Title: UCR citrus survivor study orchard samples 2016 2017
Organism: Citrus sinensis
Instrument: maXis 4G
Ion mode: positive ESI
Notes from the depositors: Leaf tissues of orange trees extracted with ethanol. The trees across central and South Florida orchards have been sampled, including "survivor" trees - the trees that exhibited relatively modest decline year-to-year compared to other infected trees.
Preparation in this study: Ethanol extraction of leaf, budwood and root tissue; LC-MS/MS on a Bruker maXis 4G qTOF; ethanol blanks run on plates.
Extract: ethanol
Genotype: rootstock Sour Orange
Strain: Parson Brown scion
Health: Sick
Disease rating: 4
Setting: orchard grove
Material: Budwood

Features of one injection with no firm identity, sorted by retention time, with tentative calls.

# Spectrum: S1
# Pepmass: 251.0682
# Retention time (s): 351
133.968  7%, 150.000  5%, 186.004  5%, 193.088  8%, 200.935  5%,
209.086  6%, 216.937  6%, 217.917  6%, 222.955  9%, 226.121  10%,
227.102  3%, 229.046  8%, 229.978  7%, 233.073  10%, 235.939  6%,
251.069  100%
Composition C14H12NaO3+; not identified further. This ion alone may not settle the call.

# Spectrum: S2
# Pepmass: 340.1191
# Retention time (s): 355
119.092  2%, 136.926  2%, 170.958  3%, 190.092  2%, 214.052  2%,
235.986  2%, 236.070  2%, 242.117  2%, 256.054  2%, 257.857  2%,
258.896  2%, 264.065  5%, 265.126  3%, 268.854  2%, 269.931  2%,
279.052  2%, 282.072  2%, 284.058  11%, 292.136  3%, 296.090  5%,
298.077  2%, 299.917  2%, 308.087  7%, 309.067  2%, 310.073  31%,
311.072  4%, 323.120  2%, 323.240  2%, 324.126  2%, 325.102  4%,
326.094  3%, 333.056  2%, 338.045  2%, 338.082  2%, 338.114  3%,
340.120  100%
Ion C19H18NO5+, likely [M+H]+ of C19H17NO5; structure open. This scan alone may not settle the call. Estimated probability 0.73.
Fragment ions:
  236.070 = C15H10NO2+
  242.117 = C15H16NO2+
  264.065 = C16H10NO3+
  296.090 = C17H14NO4+
  310.073 = C17H12NO5+
  340.120 = precursor

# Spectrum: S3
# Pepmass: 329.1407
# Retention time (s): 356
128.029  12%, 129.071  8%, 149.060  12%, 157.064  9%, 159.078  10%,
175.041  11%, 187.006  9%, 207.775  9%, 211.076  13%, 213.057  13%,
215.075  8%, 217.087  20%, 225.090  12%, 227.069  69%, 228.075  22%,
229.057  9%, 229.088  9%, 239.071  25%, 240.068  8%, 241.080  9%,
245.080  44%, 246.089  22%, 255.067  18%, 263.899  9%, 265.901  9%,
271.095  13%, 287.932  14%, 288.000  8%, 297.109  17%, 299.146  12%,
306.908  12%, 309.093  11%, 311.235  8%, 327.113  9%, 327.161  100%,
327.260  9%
Ion C19H21O5+, likely [M+H]+ of C19H20O5; structure open. This scan alone may not settle the call. Estimated probability 0.77.
Fragment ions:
  129.071 = C10H9+
  149.060 = C9H9O2+
  157.064 = C11H9O+
  211.076 = C14H11O2+
  217.087 = C13H13O3+
  225.090 = C15H13O2+
  227.069 = C14H11O3+
  239.071 = C15H11O3+
  245.080 = C14H13O4+
  271.095 = C16H15O4+
  297.109 = C18H17O4+

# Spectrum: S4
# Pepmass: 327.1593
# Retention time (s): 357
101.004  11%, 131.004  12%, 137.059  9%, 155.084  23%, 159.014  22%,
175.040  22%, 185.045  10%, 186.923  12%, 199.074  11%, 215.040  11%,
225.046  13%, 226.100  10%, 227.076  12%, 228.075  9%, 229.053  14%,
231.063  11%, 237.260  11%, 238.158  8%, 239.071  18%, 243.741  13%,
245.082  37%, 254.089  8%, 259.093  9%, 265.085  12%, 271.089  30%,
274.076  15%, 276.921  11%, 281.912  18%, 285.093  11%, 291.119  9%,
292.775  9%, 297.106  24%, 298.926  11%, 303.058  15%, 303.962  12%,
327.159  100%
Tentative composition C20H23O4+. Some main peaks are unassigned, so the spectrum may be mixed.

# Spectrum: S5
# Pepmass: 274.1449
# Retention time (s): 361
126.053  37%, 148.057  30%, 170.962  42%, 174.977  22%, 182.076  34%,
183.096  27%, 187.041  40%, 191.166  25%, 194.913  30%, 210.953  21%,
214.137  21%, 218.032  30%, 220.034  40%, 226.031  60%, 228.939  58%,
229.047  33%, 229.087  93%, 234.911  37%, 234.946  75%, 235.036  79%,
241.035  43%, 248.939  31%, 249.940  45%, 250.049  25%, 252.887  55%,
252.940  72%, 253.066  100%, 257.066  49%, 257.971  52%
Tentative composition C16H20NO3+. This scan alone may not settle the call. Some main peaks are unassigned, so the spectrum may be mixed.

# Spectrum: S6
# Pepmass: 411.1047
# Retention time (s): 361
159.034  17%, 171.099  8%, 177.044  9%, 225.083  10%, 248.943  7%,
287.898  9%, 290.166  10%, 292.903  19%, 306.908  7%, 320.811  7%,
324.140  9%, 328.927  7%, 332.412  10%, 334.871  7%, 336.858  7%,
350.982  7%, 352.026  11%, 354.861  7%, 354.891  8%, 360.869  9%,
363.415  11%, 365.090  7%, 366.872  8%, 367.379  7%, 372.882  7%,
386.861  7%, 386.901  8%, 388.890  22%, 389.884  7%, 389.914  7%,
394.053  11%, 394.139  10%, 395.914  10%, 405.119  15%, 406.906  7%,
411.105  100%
Tentative composition C20H20NaO8+. This scan alone may not settle the call. Some main peaks are unassigned, so the spectrum may be mixed.

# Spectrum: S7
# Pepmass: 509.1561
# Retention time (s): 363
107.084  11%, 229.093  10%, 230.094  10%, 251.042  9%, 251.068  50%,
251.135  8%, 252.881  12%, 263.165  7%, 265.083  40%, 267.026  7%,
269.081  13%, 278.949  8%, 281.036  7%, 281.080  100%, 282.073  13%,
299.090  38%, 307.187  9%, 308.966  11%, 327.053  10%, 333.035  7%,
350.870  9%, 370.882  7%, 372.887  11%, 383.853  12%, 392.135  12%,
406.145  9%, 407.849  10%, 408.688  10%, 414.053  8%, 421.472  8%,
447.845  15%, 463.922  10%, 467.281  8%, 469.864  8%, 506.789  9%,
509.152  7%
Ion C29H26NaO7+, likely [M+Na]+ of C29H26O7; structure open. This scan alone may not settle the call. Estimated probability 0.86.
Fragment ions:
  269.081 = C16H13O4+
  333.035 = C17H10NaO6+
  509.152 = precursor

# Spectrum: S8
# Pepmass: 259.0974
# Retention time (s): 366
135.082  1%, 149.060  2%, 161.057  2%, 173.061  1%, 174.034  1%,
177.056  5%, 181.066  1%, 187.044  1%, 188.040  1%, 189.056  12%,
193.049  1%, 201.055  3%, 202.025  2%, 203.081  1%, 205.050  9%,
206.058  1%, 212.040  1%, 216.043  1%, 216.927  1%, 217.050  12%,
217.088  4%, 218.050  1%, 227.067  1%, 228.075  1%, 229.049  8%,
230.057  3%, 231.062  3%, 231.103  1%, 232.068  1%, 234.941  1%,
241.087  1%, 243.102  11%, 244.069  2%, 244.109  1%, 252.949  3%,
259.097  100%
Ion C15H15O4+, likely [M+H]+ of C15H14O4; structure open. Estimated probability 0.73.
Fragment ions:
  149.060 = C9H9O2+
  173.061 = C11H9O2+
  193.049 = C10H9O4+
  201.055 = C12H9O3+
  205.050 = C11H9O4+
  217.050 = C12H9O4+
  217.088 = C13H13O3+
  229.049 = C13H9O4+
  241.087 = C15H13O3+
  259.097 = precursor

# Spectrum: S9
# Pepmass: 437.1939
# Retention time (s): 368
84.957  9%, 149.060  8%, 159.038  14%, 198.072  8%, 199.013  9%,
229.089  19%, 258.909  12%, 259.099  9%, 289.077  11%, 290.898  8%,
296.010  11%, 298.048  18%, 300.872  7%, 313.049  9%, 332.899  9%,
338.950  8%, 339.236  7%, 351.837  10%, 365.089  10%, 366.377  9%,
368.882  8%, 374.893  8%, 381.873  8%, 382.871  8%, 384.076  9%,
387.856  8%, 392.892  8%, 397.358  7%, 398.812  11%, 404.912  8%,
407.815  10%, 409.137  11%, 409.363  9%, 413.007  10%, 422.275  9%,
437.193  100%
Tentative composition C24H30NaO6+. This ion alone may not settle the call. Some main peaks are unassigned, so the spectrum may be mixed.

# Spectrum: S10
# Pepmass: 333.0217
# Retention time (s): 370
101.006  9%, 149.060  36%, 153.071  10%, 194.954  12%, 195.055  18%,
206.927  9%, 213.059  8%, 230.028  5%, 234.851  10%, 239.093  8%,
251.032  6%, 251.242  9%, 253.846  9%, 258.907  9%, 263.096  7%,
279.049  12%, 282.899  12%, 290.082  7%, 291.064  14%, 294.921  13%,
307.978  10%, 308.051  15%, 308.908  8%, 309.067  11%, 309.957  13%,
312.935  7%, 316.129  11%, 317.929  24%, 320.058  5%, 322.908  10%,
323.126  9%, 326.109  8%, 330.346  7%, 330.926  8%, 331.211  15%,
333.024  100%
Composition C14H9ClF2N2NaO2+; not identified further. This ion alone may not settle the call. Some main peaks are unassigned, so the spectrum may be mixed.

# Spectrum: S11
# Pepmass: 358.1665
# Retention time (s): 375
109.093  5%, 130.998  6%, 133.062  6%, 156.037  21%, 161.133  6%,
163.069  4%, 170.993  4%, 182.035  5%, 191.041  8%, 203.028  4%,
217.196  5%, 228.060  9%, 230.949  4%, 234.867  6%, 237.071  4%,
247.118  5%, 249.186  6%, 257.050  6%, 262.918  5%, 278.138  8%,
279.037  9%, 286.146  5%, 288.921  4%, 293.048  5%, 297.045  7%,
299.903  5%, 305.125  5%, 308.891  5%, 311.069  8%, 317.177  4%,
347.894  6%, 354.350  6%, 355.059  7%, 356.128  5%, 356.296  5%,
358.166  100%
Tentative composition C20H24NO5+. This scan alone may not settle the call.

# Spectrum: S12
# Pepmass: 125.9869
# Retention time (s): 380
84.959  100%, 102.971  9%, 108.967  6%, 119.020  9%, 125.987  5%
Reads as inorganic or metal-containing ion. Estimated probability 0.80.

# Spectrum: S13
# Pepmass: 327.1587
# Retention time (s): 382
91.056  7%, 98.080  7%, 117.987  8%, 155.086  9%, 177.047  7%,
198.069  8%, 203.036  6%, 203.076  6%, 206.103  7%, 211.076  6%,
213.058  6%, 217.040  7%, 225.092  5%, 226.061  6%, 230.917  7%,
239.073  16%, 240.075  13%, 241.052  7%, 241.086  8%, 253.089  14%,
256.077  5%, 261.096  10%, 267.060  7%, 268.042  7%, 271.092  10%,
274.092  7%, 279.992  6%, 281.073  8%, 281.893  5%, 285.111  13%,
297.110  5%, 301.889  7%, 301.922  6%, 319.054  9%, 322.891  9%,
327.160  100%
Tentative composition C20H23O4+.

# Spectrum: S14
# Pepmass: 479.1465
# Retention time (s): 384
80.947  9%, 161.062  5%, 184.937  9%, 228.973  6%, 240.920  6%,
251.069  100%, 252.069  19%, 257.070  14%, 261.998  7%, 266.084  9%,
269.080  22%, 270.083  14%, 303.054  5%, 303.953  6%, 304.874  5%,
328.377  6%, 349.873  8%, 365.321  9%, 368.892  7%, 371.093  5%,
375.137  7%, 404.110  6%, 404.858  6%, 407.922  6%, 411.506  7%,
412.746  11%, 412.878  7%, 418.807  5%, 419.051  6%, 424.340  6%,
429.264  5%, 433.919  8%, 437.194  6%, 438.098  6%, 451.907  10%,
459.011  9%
Composition C28H24NaO6+; not identified further. This scan alone may not settle the call. Estimated probability 0.93.
Fragment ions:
  371.093 = C23H15O5+

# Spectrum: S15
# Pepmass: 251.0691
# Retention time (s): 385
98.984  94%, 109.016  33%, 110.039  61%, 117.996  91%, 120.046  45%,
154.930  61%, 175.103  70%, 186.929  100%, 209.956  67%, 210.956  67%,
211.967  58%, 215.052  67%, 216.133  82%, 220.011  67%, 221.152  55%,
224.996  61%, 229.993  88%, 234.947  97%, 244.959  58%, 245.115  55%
Composition C14H12NaO3+; not identified further. This ion alone may not settle the call.

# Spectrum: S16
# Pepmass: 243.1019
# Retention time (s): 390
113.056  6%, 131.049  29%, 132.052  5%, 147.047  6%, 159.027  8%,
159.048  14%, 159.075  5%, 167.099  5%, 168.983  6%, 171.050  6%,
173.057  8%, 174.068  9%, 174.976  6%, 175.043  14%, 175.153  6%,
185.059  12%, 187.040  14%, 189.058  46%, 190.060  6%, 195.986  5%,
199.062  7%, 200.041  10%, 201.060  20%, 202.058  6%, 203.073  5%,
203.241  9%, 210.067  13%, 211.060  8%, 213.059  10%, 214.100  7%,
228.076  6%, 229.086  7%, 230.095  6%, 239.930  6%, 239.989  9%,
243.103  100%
Composition C15H15O3+; not identified further.
